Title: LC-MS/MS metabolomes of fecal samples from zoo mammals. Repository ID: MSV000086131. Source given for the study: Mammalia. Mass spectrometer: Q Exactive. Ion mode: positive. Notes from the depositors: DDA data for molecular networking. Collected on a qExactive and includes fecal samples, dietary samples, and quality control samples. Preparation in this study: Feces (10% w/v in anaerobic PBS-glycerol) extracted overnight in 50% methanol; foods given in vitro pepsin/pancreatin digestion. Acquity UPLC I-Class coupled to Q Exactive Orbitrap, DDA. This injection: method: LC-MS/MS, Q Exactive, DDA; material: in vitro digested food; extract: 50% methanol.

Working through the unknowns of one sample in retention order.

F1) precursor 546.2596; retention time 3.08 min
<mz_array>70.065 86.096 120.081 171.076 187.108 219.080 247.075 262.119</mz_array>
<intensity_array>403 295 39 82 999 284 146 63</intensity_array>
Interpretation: Fragments with one fitting formula: 171.076 C7H11N2O3+, 86.096 C5H12N+, 70.065 C4H8N+. Tentative formulas, best first: C31H36N3O6+ 0.43.

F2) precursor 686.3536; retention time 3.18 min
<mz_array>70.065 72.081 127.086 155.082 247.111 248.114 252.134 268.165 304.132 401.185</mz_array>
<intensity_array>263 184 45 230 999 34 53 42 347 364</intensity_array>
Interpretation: Fragments with one fitting formula: 155.082 C7H11N2O2+, 72.081 C4H10N+, 70.065 C4H8N+.

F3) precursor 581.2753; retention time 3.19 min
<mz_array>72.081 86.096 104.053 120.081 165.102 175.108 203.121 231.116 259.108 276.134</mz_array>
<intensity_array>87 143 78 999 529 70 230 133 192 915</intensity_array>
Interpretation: Ion formula probably C26H41N6O7S+. Estimated probability 0.55.

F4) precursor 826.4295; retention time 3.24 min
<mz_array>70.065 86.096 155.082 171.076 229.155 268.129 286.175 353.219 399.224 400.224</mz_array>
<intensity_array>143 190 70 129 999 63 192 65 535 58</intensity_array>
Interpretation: Fragments with one fitting formula: 171.076 C7H11N2O3+, 155.082 C7H11N2O2+, 86.096 C5H12N+, 70.065 C4H8N+.

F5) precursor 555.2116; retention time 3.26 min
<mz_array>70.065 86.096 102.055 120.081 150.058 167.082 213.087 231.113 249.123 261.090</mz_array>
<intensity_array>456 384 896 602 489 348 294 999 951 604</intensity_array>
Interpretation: Ion formula probably C24H35N4O9S+. Estimated probability 0.64.

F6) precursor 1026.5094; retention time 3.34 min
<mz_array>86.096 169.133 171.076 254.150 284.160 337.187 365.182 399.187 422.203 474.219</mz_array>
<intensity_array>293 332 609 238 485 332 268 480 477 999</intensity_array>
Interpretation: Fragments with one fitting formula: 171.076 C7H11N2O3+, 169.133 C9H17N2O+, 86.096 C5H12N+.

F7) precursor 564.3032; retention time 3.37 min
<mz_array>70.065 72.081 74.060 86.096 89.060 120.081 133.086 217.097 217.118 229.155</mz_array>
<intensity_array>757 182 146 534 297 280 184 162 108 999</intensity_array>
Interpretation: Ion formula probably C27H42N5O8+. This ion alone may not settle the call. Estimated probability 0.70.

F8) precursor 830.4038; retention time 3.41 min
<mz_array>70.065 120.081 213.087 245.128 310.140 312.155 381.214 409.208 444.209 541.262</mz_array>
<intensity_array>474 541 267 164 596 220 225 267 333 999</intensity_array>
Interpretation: Fragments with one fitting formula: 120.081 C8H10N+, 70.065 C4H8N+.

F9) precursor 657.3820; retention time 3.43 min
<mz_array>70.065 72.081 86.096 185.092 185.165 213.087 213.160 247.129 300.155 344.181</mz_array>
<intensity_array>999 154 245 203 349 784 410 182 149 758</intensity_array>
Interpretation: Fragments with one fitting formula: 86.096 C5H12N+, 72.081 C4H10N+, 70.065 C4H8N+.

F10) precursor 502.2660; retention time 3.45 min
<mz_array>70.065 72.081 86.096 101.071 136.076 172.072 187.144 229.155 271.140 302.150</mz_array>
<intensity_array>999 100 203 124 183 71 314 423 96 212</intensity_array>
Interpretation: Fragments: 302.150 C16H20N3O3+, 229.155 C11H21N2O3+, 187.144 C9H19N2O2+, 136.076 C8H10NO+, 86.096 C5H12N+, 70.065 C4H8N+. Ion formula probably C25H36N5O6+. Estimated probability 0.78.

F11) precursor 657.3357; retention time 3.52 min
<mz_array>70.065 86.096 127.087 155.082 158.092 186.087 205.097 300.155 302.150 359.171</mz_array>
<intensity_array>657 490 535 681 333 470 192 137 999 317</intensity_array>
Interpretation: Fragments with one fitting formula: 158.092 C6H12N3O2+, 155.082 C7H11N2O2+, 127.087 C6H11N2O+, 86.096 C5H12N+, 70.065 C4H8N+.

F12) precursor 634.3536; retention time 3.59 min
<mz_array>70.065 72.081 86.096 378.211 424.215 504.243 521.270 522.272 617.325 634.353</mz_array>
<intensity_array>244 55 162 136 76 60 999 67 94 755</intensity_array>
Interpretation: Fragments with one fitting formula: 86.096 C5H12N+, 72.081 C4H10N+, 70.065 C4H8N+.

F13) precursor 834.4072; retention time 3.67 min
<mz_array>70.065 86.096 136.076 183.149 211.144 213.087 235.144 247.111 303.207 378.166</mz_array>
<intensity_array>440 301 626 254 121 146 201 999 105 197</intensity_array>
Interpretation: Fragments with one fitting formula: 136.076 C8H10NO+, 86.096 C5H12N+, 70.065 C4H8N+.

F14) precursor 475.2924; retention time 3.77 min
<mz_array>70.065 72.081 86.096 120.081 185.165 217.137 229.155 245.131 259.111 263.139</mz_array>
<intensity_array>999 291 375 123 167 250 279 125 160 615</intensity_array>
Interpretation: Likely formula C25H38N4O5 ([M+H]+, ion C25H39N4O5+). This scan alone may not settle the call. Estimated probability 0.82.
Structure candidates for C25H38N4O5 [M+H]+, most likely first: CCC(C)C(NC(=O)C1CCCN1C(=O)C(Cc1ccccc1)NC(=O)C(N)C(C)C)C(=O)O (in silico), p=0.11; CC(C)CC(NC(=O)C1CCCN1C(=O)C(Cc1ccccc1)NC(=O)C(N)C(C)C)C(=O)O (in silico), p=0.04; other, p=0.85

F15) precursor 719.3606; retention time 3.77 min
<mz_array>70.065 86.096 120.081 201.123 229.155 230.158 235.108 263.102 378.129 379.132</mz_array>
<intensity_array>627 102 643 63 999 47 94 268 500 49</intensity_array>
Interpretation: Fragments with one fitting formula: 120.081 C8H10N+, 86.096 C5H12N+, 70.065 C4H8N+.

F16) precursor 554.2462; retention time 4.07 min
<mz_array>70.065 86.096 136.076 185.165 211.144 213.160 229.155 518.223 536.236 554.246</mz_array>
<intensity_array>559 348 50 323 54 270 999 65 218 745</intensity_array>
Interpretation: Precursor loses H2O to 536.236. Fragments with one fitting formula: 136.076 C8H10NO+, 86.096 C5H12N+, 70.065 C4H8N+. Tentative formulas, best first: C27H37N3NaO8+ 0.12.

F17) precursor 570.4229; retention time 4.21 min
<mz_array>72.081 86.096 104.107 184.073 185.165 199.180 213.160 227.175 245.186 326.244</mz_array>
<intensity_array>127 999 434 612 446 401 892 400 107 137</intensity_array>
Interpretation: Fragments with one fitting formula: 104.107 C5H14NO+, 86.096 C5H12N+, 72.081 C4H10N+.

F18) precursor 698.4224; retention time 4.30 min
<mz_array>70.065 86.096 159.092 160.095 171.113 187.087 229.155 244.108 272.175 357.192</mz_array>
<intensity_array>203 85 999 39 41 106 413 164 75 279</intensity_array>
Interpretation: Fragments with one fitting formula: 159.092 C10H11N2+, 86.096 C5H12N+, 70.065 C4H8N+. Tentative formulas, best first: C35H60N3O11+ 0.60.

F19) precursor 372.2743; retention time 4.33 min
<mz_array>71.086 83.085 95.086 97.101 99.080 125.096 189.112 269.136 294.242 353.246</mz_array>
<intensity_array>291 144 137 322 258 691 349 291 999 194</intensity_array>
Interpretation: Likely formula C20H37NO5 ([M+H]+, ion C20H38NO5+). Estimated probability 0.76.

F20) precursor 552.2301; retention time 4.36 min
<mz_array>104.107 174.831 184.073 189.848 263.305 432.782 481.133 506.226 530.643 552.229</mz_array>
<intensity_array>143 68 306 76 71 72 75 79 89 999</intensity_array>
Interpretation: Fragments with one fitting formula: 104.107 C5H14NO+. Tentative formulas, best first: C35H35ClNO3+ 0.24.

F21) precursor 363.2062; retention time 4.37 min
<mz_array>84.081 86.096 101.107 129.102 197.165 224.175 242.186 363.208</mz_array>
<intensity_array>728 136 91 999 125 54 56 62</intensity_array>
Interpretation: Likely formula C15H30N4O4S ([M+H]+, ion C15H31N4O4S+). Likely class: Polypeptides. Estimated probability 0.96.
Structure candidates for C15H30N4O4S [M+H]+, most likely first: Lys-Leu-Cys, CC(C)CC(NC(=O)C(N)CCCCN)C(=O)NC(CS)C(=O)O, p=0.27; other, p=0.73

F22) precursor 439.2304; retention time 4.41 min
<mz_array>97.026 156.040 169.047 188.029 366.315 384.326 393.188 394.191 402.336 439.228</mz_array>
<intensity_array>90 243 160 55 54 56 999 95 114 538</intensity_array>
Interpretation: Precursor loses C2H6O to 393.188. Ion formula probably C21H36NaO8+. This scan alone may not settle the call. Estimated probability 0.69.

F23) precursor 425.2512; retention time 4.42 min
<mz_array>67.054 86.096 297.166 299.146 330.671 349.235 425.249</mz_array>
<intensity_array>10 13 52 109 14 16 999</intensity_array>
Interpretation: Fragments with one fitting formula: 86.096 C5H12N+, 67.054 C5H7+.

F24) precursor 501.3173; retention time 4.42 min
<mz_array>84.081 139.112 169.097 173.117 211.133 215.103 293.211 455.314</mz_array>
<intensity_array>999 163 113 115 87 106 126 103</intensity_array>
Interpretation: Tentative formulas, best first: C25H45N2O8+ 0.80. Top candidate: [M+H]+ of C25H44N2O8. Under C25H45N2O8+: assigned ions: 293.211 C18H29O3+, 139.112 C9H15O+, 84.081 C5H10N+.

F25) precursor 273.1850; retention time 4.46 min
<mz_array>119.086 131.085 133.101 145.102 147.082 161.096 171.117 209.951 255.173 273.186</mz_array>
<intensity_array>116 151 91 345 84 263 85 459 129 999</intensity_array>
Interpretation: Ion formula probably C18H25O2+. Estimated probability 0.74.

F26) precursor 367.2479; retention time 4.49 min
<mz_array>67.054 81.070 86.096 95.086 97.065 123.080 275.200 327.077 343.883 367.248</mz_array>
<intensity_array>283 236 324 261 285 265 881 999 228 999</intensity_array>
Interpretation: Fragments with one fitting formula: 97.065 C6H9O+, 95.086 C7H11+, 86.096 C5H12N+, 81.070 C6H9+, 67.054 C5H7+.

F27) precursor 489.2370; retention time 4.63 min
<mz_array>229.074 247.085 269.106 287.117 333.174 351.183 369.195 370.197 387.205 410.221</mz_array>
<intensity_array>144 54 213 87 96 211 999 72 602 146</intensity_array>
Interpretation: Tentative formulas, best first: C21H37N4O7S+ 0.09.

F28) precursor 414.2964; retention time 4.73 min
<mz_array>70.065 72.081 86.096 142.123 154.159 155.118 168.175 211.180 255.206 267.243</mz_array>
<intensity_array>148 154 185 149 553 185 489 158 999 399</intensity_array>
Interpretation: Fragments with one fitting formula: 168.175 C11H22N+, 155.118 C8H15N2O+, 154.159 C10H20N+, 86.096 C5H12N+, 72.081 C4H10N+. Tentative formulas, best first: C21H40N3O5+ 0.50. Top candidate: [M+H]+ of C21H39N3O5.

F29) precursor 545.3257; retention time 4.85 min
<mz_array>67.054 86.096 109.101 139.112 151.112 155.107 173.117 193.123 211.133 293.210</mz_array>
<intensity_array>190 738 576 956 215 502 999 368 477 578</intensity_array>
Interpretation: Ion formula probably C27H49N2O7S+. This ion alone may not settle the call. Estimated probability 0.54.

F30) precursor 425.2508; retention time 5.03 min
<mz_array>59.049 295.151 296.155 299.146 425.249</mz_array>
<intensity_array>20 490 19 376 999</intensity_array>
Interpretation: Fragment formulas: 299.146 C13H24NaO6+, 295.151 C14H24NaO5+, 59.049 C3H7O+. Ion formula probably C21H38NaO7+. Estimated probability 0.77.

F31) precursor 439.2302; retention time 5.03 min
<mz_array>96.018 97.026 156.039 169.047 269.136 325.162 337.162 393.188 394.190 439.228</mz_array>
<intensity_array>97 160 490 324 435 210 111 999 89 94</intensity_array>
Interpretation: Precursor loses C2H6O to 393.188. Likely formula C21H36O8 ([M+Na]+, ion C21H36NaO8+). Estimated probability 0.84.

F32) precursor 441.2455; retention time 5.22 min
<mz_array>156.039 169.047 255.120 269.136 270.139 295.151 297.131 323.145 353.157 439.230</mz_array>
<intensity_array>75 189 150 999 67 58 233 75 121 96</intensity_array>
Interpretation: Tentative formulas, best first: C21H38NaO8+ 0.34.

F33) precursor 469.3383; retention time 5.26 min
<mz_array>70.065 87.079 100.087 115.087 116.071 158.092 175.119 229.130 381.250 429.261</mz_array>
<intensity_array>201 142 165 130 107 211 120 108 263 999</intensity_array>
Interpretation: Assigned ions: 381.250 C19H33N4O4+, 158.092 C6H12N3O2+, 70.065 C4H8N+. Ion formula probably C24H45N4O5+. Estimated probability 0.57.

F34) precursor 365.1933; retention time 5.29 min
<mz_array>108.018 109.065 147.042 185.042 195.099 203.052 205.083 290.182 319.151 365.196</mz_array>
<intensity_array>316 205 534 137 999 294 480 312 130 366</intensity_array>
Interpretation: Precursor loses C2H6O to 319.151. Ion formula probably C18H30NaO6+. Estimated probability 0.77.
Structure candidates for C18H30O6 [M+Na]+, most likely first: COC1COC(=O)CCCC(C)C(OC)COC(=O)CC=CC1C, p=0.10; other, p=0.90
